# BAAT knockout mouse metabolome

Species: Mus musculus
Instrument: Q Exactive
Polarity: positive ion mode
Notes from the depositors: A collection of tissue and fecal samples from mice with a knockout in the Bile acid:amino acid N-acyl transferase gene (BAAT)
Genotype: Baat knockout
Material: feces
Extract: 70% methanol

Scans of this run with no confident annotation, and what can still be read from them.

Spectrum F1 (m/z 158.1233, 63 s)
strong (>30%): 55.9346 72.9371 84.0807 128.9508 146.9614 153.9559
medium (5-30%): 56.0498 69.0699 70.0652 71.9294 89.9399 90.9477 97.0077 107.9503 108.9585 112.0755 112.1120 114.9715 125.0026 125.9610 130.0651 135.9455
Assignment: Formula: undetermined. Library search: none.

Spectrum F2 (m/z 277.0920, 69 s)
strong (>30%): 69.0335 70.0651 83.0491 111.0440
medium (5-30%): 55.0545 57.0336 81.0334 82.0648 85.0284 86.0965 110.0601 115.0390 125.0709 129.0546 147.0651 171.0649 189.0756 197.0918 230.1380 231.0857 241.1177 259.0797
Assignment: Losses from the precursor: CH2O2 to 231.0857. Fragments with one fitting formula: 111.0440 C6H7O2+, 83.0491 C5H7O+, 69.0335 C4H5O+. Formula: undetermined. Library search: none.

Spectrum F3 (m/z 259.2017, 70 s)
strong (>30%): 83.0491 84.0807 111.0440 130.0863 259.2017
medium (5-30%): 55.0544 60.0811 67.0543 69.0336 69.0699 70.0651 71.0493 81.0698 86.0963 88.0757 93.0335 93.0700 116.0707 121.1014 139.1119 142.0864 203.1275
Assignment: Composition C13H27N2O3+; not identified further. This scan alone may not settle the call.

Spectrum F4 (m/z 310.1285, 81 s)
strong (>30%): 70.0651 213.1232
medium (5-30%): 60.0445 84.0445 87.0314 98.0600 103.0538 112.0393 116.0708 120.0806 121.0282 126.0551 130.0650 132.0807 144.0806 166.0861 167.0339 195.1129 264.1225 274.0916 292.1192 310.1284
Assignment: Losses from the precursor: CH2O2 to 264.1225. Ion formula probably C15H20NO6+.

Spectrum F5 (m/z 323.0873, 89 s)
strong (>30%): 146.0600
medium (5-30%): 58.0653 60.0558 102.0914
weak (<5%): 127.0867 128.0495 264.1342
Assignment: Fragments with one fitting formula: 102.0914 C5H12NO+, 58.0653 C3H8N+. Ranked ion formulas (unconfirmed): C14H15N2O7+, score 0.80. The first would be C14H14N2O7 as [M+H]+. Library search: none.

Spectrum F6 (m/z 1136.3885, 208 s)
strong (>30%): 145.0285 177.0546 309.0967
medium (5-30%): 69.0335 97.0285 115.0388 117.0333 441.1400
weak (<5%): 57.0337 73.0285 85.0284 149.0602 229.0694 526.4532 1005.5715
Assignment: Fragments with one fitting formula: 115.0388 C5H7O3+, 97.0285 C5H5O2+, 69.0335 C4H5O+. Formula: undetermined. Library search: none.

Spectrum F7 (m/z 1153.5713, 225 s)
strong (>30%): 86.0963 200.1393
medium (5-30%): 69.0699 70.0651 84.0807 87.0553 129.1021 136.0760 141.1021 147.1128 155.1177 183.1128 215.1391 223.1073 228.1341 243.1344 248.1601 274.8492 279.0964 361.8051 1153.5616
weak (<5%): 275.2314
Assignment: Fragments with one fitting formula: 136.0760 C8H10NO+, 86.0963 C5H12N+, 84.0807 C5H10N+. Often a marker: 136.0760 (tyrosine immonium), 86.0963 (leucine or isoleucine immonium), 84.0807 (lysine or pipecolate immonium); isomers are possible. Formula: undetermined. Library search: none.

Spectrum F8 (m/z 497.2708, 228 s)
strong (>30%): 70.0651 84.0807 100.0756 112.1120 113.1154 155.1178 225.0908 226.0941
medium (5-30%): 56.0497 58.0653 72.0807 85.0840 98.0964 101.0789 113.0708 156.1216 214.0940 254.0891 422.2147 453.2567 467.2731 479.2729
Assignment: Fragments with one fitting formula: 112.1120 C7H14N+, 100.0756 C5H10NO+, 84.0807 C5H10N+. Often a marker: 84.0807 (lysine or pipecolate immonium); isomers are possible. Formula: undetermined. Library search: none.

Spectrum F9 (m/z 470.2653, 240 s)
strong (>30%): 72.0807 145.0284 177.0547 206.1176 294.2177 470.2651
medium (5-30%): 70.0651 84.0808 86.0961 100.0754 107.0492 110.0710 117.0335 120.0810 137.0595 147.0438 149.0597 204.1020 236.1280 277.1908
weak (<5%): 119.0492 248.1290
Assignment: Ion C26H36N3O5+, likely [M+H]+ of C26H35N3O5; structure open.
Structure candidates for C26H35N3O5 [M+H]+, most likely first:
- COc1cc(C=CC(=O)N(CCCCNCCCN)C(=O)CCc2ccc(O)cc2)ccc1O (in silico) 5%
- COc1cc(C=CC(=O)NCCCCNCCCNC(=O)CCc2ccc(O)cc2)ccc1O (in silico) 3%
- COc1cc(C=CC(=O)N(CCCCN)CCCNC(=O)CCc2ccc(O)cc2)ccc1O (in silico) 3%
- not listed 89%

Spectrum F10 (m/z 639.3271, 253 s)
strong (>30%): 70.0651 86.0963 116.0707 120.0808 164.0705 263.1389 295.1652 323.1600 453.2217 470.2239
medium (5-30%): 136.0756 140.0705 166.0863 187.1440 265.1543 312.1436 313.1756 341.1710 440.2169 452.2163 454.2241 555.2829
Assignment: Fragments with one fitting formula: 120.0808 C8H10N+, 116.0707 C5H10NO2+, 86.0963 C5H12N+. Often a marker: 120.0808 (phenylalanine immonium), 86.0963 (leucine or isoleucine immonium); isomers are possible. Formula: undetermined. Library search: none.

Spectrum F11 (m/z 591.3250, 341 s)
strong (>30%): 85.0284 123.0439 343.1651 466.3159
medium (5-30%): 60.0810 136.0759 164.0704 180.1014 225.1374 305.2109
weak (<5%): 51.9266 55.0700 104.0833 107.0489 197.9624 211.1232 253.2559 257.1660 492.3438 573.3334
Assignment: Fragments with one fitting formula: 136.0759 C8H10NO+, 123.0439 C7H7O2+, 85.0284 C4H5O2+. Often a marker: 85.0284 (the acylcarnitine marker); isomers are possible. Formula: undetermined. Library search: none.

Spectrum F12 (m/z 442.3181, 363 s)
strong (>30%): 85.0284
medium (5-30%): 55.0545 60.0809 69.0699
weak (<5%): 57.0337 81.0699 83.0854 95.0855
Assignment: Tentatively the lipid CAR 17:2;O2 (C24H43NO6, [M+H]+).
